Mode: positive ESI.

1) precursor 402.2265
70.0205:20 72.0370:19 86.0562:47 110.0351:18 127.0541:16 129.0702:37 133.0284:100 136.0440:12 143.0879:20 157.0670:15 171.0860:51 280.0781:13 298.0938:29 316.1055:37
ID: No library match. Formula: undetermined. By mass alone: 129.0702 C10H9+, 127.0541 C10H7+. RT 65 s.

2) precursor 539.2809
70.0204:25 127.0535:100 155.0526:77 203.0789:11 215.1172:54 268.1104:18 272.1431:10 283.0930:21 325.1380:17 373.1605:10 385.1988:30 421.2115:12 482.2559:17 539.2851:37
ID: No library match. Candidate ion formulas, none certain: C27H43N2O7S+ (87% of fragment height). By mass alone: 127.0535 C10H7+. RT 68 s.

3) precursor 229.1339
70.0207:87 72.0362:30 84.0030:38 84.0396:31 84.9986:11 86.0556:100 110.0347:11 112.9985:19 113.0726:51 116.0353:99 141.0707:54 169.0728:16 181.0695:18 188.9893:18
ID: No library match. Formula: undetermined. RT 45 s.

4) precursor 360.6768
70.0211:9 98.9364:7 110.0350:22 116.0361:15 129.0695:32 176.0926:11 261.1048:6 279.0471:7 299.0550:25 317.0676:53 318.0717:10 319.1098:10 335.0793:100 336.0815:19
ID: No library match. Formula: undetermined. By mass alone: 129.0695 C10H9+, 110.0350 C4H4N3O+. RT 85 s.

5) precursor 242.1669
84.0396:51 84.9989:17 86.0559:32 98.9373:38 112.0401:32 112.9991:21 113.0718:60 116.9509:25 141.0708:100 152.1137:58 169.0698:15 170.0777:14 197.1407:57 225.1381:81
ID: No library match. Formula: undetermined. RT 36 s.

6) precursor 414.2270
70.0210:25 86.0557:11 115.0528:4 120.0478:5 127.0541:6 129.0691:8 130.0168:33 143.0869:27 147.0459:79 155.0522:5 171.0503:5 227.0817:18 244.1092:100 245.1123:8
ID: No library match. Formula: undetermined. By mass alone: 129.0691 C10H9+, 127.0541 C10H7+. RT 62 s.

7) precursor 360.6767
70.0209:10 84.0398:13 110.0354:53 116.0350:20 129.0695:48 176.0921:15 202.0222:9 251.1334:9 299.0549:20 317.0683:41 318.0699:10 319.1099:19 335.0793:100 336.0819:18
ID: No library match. Formula: undetermined. By mass alone: 129.0695 C10H9+, 116.0350 C4H6NO3+. RT 88 s.

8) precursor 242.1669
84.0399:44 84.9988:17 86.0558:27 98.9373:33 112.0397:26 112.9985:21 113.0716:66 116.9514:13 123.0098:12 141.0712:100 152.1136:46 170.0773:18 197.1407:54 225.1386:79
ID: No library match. Formula: undetermined. RT 39 s.

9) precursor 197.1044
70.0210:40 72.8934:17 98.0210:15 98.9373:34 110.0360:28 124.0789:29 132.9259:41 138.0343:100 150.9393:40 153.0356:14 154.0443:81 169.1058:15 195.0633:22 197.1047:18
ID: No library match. Formula: undetermined. RT 77 s.

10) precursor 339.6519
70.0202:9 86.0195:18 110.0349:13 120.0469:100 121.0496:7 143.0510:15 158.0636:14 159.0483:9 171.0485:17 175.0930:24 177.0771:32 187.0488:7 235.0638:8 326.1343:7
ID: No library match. Formula: undetermined. By mass alone: 110.0349 C4H4N3O+. RT 71 s.

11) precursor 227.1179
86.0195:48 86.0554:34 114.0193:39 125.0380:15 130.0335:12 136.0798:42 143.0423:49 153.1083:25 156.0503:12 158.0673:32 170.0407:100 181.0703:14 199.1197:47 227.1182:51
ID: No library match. Formula: undetermined. RT 89 s.

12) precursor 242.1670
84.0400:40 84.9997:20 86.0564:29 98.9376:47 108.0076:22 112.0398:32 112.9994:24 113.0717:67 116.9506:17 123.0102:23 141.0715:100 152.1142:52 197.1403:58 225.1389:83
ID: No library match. Formula: undetermined. Mass differences fit NH3 to 225.1389. RT 41 s.

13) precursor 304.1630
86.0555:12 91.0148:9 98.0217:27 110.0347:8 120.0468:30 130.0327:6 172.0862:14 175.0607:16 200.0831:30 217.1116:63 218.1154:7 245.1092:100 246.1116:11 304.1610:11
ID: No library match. Formula: undetermined. By mass alone: 172.0862 C10H10N3+, 110.0347 C4H4N3O+. RT 56 s.

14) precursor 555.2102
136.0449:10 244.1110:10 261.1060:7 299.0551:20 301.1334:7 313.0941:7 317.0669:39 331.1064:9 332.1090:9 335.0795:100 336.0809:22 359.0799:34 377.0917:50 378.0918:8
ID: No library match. Candidate ion formulas, none certain: C27H31N4O9+ (86% of fragment height). RT 89 s.

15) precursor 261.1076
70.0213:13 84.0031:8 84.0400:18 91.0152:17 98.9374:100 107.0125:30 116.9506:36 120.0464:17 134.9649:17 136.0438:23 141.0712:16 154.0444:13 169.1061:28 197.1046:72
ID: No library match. Formula: undetermined. RT 66 s.

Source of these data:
Source: Paenibacillus
Mass spectrometer: impact HD
Material: bacterial culture extract
Treatment: coffee extract
Medium: BHI
Time: 96 h
Title: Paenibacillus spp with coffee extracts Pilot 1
